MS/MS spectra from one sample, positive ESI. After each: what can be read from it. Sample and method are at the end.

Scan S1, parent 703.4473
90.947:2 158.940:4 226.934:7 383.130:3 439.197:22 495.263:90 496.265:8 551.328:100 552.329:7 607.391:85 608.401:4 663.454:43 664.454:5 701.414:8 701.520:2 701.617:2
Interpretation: Best ion formula, uncertain: C42H65NaO5P+. Eluted at 8.4 min.
Assigned peaks: m/z 495.263 C28H41NaO4P+; m/z 663.454 C42H64O4P+ (loss of HNaO)

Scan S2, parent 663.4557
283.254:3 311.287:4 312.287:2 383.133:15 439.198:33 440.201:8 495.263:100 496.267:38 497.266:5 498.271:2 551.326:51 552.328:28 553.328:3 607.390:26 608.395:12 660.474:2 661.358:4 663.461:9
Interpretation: Ion formula C42H64O4P+; adduct and structure open. This scan alone may not settle the call. Eluted at 8.5 min.

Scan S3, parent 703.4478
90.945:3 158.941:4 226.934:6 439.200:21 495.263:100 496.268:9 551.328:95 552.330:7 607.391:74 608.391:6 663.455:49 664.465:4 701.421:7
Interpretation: Best ion formula, uncertain: C42H65NaO5P+. Eluted at 8.5 min.
Assigned peaks: m/z 439.200 C24H33NaO4P+; m/z 495.263 C28H41NaO4P+; m/z 663.455 C42H64O4P+ (loss of HNaO)

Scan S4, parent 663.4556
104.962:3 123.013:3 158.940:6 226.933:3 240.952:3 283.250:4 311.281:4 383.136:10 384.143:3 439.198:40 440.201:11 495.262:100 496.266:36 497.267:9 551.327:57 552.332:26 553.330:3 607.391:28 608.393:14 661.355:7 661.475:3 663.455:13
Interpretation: Ion formula C42H64O4P+; adduct and structure open. This scan alone may not settle the call. Eluted at 8.5 min.

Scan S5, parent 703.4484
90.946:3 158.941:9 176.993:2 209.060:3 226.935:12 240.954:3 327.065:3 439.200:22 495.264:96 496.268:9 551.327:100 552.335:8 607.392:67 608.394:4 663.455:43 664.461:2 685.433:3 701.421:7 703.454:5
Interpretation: Best ion formula, uncertain: C42H65NaO5P+. Eluted at 8.5 min.
Assigned peaks: m/z 439.200 C24H33NaO4P+; m/z 495.264 C28H41NaO4P+; m/z 607.392 C38H56O4P+ (loss of C4H9NaO); m/z 663.455 C42H64O4P+ (loss of HNaO); m/z 703.454 C42H65NaO5P+ (precursor)

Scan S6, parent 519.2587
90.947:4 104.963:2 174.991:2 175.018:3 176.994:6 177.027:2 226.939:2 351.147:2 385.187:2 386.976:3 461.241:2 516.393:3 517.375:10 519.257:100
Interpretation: Best ion formula, uncertain: C27H34F3N4O3+. This scan alone may not settle the call. Eluted at 8.8 min.

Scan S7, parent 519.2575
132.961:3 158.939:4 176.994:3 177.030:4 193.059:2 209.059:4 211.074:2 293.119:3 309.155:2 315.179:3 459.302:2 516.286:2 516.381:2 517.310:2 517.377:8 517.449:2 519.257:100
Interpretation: Best ion formula, uncertain: C27H34F3N4O3+. This scan alone may not settle the call. Eluted at 8.9 min.

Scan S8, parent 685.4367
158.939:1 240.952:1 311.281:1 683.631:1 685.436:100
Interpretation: Best ion formula, uncertain: C42H63NaO4P+. Another ion of the same compound would help confirm this. Eluted at 8.9 min.

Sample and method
Organism: Staphylococcus sp.
Mass spectrometer: impact HD
Medium: TSB
Extract: SPE HLB, 100% MeOH elution
Setting: human skin isolate
Material: culture extract of skin isolate
Title: Human Skin Microbiome Isolates
Repository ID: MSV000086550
